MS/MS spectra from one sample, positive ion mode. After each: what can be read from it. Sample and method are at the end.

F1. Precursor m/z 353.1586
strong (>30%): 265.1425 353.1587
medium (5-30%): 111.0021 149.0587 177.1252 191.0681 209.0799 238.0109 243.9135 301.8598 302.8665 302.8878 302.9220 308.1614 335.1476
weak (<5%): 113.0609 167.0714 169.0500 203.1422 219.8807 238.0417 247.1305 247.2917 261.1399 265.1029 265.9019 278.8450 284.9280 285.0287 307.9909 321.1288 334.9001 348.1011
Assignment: Likely formula C16H26O7 ([M+Na]+, ion C16H26NaO7+). This scan alone may not settle the call. Observed at 7.7 min.
Assigned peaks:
  353.1587 precursor
  335.1476 C16H24NaO6+
  247.1305 C13H20NaO3+
  191.0681 C9H12NaO3+
  177.1252 C10H18NaO+
  167.0714 C9H11O3+
  149.0587 C9H9O2+
  113.0609 C6H9O2+

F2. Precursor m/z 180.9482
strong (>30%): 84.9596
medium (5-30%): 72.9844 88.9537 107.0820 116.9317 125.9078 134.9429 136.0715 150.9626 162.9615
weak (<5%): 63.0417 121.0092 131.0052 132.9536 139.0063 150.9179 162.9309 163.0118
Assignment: Likely inorganic or metal-containing ion. Observed at 7.9 min.

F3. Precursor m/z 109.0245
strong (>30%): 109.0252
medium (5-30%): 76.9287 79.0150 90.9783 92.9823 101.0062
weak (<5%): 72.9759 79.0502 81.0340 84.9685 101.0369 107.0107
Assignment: Neutral losses: CH2O to 79.0150. Observed at 7.7 min.

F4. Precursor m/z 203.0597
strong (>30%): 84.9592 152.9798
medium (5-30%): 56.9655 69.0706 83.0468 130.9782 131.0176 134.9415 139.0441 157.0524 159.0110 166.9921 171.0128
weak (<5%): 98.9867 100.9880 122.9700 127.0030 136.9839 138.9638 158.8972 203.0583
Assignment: Neutral losses: CH2O2 + H2O to 139.0441. Observed at 8.0 min.

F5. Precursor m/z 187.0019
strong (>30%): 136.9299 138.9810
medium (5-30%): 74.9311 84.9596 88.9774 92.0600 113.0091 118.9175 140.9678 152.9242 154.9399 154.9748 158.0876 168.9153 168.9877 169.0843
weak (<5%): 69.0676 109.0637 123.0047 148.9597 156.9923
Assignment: Likely inorganic or metal-containing ion. This scan alone may not settle the call. Observed at 7.8 min.

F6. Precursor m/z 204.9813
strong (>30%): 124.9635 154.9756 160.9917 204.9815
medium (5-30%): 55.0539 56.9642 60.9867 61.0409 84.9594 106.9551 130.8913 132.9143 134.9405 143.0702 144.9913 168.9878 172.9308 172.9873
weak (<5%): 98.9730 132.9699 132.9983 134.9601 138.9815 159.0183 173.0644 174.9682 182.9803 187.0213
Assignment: Likely inorganic or metal-containing ion. This scan alone may not settle the call. Observed at 7.9 min.

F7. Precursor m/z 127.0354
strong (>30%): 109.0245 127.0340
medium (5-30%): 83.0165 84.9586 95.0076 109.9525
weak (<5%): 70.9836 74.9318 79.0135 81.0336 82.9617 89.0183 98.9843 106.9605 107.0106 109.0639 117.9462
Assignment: Reads as magnesium adduct ion (MgC3H7N2O2+). This scan alone may not settle the call. Observed at 7.9 min.

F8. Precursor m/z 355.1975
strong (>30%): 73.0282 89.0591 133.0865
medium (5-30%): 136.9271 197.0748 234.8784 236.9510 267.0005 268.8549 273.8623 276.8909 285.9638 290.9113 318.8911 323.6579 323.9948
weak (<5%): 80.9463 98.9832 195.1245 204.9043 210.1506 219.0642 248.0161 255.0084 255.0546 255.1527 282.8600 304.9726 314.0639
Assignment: Best ion formula, uncertain: C15H31O9+. Another ion of the same compound would help confirm this. Observed at 7.8 min.
Assigned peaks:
  133.0865 C6H13O3+
  89.0591 C4H9O2+
  73.0282 C3H5O2+

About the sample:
Sample origin: Mus musculus
Acquired on: 6545 Q-TOF LC/MS
Study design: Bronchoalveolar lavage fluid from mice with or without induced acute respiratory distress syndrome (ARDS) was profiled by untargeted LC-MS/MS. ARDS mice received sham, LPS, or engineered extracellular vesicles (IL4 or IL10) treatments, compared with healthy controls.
Run details: health: ARDS; extract: chloroform-methanol-water (1:3:1); latitude and longitude as deposited: 40.00 N, 83.02 W; treatment: ARDS, sham treatment; material: bronchoalveolar lavage fluid
Study: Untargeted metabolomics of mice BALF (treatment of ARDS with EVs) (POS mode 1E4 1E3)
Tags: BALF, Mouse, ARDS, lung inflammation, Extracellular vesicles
